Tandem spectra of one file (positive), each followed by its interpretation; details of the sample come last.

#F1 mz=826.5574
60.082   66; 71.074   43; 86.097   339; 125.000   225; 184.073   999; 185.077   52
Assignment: Small ions: 86.097 C5H12N+, 60.082 C3H10N+. No confident formula. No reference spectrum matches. Elutes at 3.3 min.

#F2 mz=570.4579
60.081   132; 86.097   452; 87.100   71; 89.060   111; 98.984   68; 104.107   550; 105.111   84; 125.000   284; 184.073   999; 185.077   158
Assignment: Small ions: 104.107 C5H14NO+, 89.060 C4H9O2+, 86.097 C5H12N+, 60.081 C3H10N+. No confident formula. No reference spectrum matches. Elutes at 3.1 min.

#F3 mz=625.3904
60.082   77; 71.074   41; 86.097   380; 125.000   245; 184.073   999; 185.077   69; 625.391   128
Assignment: Tentatively the lipid PC 22:1;O2 (C30H58NO10P, [M+H]+). The selected precursor is its M+1 isotope peak. Elutes at 3.0 min.

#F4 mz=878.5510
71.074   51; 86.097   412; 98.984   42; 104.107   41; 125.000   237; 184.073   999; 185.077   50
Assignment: Ion formula probably C46H82NNaO11P+. This ion alone may not settle the call. Elutes at 3.2 min.
Peak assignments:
  86.097: C5H12N+
  104.107: C5H14NO+

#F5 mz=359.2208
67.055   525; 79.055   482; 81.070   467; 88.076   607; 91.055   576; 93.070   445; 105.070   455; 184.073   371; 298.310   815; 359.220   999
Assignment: Small ions: 105.070 C8H9+, 93.070 C7H9+, 91.055 C7H7+, 88.076 C4H10NO+, 81.070 C6H9+, 79.055 C6H7+, 67.055 C5H7+. No confident formula. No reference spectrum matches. Elutes at 2.8 min.

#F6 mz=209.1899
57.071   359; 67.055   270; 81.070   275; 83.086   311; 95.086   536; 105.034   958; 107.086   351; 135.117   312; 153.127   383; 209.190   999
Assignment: Composition C14H25O+; not identified further. Elutes at 2.8 min.
Peak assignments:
  57.071: C4H9+
  67.055: C5H7+
  81.070: C6H9+
  83.086: C6H11+
  95.086: C7H11+
  107.086: C8H11+
  135.117: C10H15+ (C4H10O lost)
  153.127: C10H17O+ (C4H8 lost)
  209.190: C14H25O+ precursor

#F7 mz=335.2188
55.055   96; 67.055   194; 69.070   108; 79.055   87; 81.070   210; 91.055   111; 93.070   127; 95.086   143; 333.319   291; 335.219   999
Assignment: Small ions: 95.086 C7H11+, 93.070 C7H9+, 91.055 C7H7+, 81.070 C6H9+, 79.055 C6H7+, 69.070 C5H9+, 67.055 C5H7+, 55.055 C4H7+. No confident formula. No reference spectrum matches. Elutes at 2.8 min.

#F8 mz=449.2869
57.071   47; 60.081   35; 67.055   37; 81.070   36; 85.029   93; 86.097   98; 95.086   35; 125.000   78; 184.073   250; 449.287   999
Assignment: Small ions: 95.086 C7H11+, 86.097 C5H12N+, 85.029 C4H5O2+, 81.070 C6H9+, 67.055 C5H7+, 60.081 C3H10N+, 57.071 C4H9+. No confident formula. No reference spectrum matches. Elutes at 2.9 min.

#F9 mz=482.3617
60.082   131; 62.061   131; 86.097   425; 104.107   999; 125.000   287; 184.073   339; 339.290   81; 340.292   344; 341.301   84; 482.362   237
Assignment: Tentatively the lipid LPC O-16:0 (C24H52NO6P, [M+H]+). Elutes at 2.9 min.
Peak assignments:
  60.082: C3H10N+
  62.061: C2H8NO+
  86.097: C5H12N+
  104.107: C5H14NO+
  125.000: C2H6O4P+
  184.073: C5H15NO4P+
  339.290: C21H39O3+
  482.362: C24H53NO6P+ precursor

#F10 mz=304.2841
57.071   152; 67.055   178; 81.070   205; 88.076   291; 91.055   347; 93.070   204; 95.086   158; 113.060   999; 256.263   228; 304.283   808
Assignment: Tentative formulas, best first: C17H38NO3+, score 0.85. Under C17H38NO3+: peaks explained: 256.263 C16H34NO+, 113.060 C6H9O2+, 95.086 C7H11+, 93.070 C7H9+, 91.055 C7H7+, 88.076 C4H10NO+, 81.070 C6H9+, 67.055 C5H7+, 57.071 C4H9+. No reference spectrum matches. Elutes at 3.1 min.

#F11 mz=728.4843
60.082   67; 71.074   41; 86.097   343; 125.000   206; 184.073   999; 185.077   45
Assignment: Small ions: 86.097 C5H12N+, 60.082 C3H10N+. No confident formula. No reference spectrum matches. Elutes at 3.2 min.

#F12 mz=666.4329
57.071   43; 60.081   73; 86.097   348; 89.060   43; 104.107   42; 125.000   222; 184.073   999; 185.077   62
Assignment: Tentatively the lipid PC 25:1;O2 (C33H64NO10P, [M+H]+). Elutes at 3.0 min.
Peak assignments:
  57.071: C4H9+
  60.081: C3H10N+
  86.097: C5H12N+
  89.060: C4H9O2+
  104.107: C5H14NO+
  125.000: C2H6O4P+
  184.073: C5H15NO4P+

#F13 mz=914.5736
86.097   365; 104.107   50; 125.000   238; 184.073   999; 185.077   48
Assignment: Small ions: 104.107 C5H14NO+, 86.097 C5H12N+. No confident formula. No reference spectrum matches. Elutes at 3.1 min.

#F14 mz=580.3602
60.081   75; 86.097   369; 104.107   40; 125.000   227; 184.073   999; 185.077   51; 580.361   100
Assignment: Ion C28H55NO9P+, likely [M+H]+ of C28H54NO9P; structure open. Likely class: Glycerophospholipids. Elutes at 2.9 min.
Peak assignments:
  60.081: C3H10N+
  86.097: C5H12N+
  104.107: C5H14NO+
  125.000: C2H6O4P+
  184.073: C5H15NO4P+
  580.361: C28H55NO9P+ precursor

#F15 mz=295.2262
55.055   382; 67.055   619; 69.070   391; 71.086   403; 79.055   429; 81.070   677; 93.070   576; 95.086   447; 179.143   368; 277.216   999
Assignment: Tentatively the lipid FA 18:3;O (C18H30O3, [M+H]+). Elutes at 3.3 min.
Peak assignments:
  55.055: C4H7+
  67.055: C5H7+
  69.070: C5H9+
  71.086: C5H11+
  79.055: C6H7+
  81.070: C6H9+
  93.070: C7H9+
  95.086: C7H11+
  179.143: C12H19O+
  277.216: C18H29O2+ (H2O lost)

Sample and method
Source: Mus musculus
MS platform: Q Exactive
Latitude and longitude as deposited: 35.19 N, 97.44 W
Material: heart slices
Extract: methanol-water (1:1)
Method: C8 column, positive mode, Q Exactive
Dataset: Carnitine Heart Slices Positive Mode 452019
